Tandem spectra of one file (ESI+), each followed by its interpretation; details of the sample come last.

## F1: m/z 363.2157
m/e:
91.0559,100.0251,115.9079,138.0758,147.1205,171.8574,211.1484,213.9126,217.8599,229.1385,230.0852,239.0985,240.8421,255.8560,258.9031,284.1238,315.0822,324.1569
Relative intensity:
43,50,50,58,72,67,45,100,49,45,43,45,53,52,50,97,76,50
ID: Best ion formula, uncertain: C21H31O5+. Some main peaks are unassigned, so the spectrum may be mixed. Retention time: 3.5 min. CE 15.

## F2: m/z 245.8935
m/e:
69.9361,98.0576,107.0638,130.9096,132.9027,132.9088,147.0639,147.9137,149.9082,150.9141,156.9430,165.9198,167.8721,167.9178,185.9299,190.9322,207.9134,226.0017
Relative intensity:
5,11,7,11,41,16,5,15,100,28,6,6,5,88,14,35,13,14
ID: Reads as inorganic or metal-containing ion. Estimated probability 0.80. Retention time: 3.7 min. CE 15.

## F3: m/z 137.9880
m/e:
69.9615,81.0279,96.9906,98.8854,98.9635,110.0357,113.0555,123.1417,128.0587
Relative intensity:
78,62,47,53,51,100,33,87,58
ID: Reads as inorganic or metal-containing ion. This scan alone may not settle the call. Estimated probability 0.78. Retention time: 3.7 min. CE 15.

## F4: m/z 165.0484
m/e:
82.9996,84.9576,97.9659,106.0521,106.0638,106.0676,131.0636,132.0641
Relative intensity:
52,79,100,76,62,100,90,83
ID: Best ion formula, uncertain: C8H9N2S+. This scan alone may not settle the call. Some main peaks are unassigned, so the spectrum may be mixed. Retention time: 3.7 min. CE 15.

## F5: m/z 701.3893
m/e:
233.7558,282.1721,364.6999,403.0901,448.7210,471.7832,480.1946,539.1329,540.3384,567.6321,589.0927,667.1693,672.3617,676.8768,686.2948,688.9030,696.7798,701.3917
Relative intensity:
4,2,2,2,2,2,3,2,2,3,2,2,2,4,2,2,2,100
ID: Best ion formula, uncertain: C30H62NaO16+. Another ion of the same compound would help confirm this. Retention time: 3.9 min. CE 15.

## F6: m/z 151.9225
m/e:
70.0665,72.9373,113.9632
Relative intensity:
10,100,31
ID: Reads as inorganic or metal-containing ion. This scan alone may not settle the call. Estimated probability 0.78. Retention time: 3.9 min. CE 15.

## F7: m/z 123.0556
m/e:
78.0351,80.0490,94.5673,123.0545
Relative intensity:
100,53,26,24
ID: Composition C6H7N2O+; not identified further. This scan alone may not settle the call. Retention time: 4.1 min. CE 15.

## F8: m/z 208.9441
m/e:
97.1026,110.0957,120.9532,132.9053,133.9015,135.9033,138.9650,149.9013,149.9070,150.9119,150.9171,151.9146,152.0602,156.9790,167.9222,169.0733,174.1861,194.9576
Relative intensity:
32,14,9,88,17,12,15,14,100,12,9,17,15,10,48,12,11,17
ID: Reads as inorganic or metal-containing ion. This scan alone may not settle the call. Estimated probability 0.78. Retention time: 4.1 min. CE 15.

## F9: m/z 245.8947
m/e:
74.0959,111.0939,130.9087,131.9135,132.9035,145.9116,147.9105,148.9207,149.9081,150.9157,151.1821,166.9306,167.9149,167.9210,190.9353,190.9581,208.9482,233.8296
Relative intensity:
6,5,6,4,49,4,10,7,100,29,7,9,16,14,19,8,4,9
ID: Reads as inorganic or metal-containing ion. Estimated probability 0.80. Retention time: 4.1 min. CE 15.

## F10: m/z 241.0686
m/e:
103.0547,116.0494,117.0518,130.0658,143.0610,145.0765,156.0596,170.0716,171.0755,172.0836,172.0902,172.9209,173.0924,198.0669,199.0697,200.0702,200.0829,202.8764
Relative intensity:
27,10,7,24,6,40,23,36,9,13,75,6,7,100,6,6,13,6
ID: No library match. No formula scored well. Retention time: 4.2 min. CE 15.

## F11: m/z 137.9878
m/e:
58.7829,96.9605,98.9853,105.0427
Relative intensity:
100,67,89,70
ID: Reads as inorganic or metal-containing ion. This scan alone may not settle the call. Estimated probability 0.78. Retention time: 4.2 min. CE 15.

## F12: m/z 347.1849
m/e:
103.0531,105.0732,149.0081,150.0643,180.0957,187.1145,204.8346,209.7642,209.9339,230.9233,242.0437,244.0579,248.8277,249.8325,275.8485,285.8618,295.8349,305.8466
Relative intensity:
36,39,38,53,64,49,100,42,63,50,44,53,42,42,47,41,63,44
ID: Composition C20H27O5+; not identified further. This scan alone may not settle the call. Some main peaks are unassigned, so the spectrum may be mixed. Retention time: 4.3 min. CE 15.

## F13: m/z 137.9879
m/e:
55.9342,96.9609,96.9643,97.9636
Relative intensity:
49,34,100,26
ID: Reads as inorganic or metal-containing ion. This scan alone may not settle the call. Estimated probability 0.78. Retention time: 4.4 min. CE 15.

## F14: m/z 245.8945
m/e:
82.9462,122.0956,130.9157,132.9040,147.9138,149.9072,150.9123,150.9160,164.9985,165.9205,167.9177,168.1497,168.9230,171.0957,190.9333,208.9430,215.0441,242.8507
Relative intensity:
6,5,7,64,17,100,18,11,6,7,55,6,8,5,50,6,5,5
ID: Reads as inorganic or metal-containing ion. Estimated probability 0.80. Retention time: 4.5 min. CE 15.

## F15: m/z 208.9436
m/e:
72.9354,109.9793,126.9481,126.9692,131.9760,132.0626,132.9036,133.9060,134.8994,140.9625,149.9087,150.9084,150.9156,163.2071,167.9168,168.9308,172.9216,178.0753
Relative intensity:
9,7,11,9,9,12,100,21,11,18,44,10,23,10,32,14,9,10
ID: Reads as inorganic or metal-containing ion. Estimated probability 0.80. Retention time: 4.6 min. CE 15.

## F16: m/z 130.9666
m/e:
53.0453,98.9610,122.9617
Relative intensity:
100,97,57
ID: Reads as inorganic or metal-containing ion. This scan alone may not settle the call. Estimated probability 0.76. Retention time: 4.6 min. CE 15.

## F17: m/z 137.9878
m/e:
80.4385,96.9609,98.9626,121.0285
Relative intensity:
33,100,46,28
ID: Reads as inorganic or metal-containing ion. This scan alone may not settle the call. Estimated probability 0.78. Retention time: 4.7 min. CE 15.

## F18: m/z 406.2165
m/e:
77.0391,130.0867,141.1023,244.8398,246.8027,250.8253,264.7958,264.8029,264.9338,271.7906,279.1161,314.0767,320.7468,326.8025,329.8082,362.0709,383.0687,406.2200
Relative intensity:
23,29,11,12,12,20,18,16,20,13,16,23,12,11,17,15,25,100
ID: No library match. No formula scored well. Retention time: 4.7 min. CE 15.

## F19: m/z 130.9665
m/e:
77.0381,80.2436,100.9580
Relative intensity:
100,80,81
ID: Reads as inorganic or metal-containing ion. This scan alone may not settle the call. Estimated probability 0.62. Retention time: 4.7 min. CE 15.

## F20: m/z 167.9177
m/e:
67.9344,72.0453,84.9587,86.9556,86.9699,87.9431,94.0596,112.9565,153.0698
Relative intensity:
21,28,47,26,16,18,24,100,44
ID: Reads as inorganic or metal-containing ion. This scan alone may not settle the call. Estimated probability 0.78. Retention time: 4.8 min. CE 15.

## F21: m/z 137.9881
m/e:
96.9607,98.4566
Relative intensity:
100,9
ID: Reads as inorganic or metal-containing ion. This scan alone may not settle the call. Estimated probability 0.78. Retention time: 4.9 min. CE 15.

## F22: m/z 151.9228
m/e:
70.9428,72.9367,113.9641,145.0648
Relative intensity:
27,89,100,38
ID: Reads as inorganic or metal-containing ion. This scan alone may not settle the call. Estimated probability 0.78. Retention time: 5.0 min. CE 15.

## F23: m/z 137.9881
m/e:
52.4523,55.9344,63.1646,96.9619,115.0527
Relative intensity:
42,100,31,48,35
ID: Reads as inorganic or metal-containing ion. This scan alone may not settle the call. Estimated probability 0.78. Retention time: 5.0 min. CE 15.

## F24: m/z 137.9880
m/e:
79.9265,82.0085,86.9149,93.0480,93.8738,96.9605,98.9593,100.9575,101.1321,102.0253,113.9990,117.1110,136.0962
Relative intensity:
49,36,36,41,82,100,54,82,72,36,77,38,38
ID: Reads as inorganic or metal-containing ion. This scan alone may not settle the call. Estimated probability 0.78. Retention time: 5.2 min. CE 15.

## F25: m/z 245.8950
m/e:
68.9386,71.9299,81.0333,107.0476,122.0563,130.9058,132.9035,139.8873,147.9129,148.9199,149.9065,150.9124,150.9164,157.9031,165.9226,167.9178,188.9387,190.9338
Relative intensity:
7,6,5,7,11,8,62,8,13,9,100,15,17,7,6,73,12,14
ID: Reads as inorganic or metal-containing ion. Estimated probability 0.80. Retention time: 5.3 min. CE 15.

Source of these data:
Mass spectrometer: Waters SYNAPT G2-S
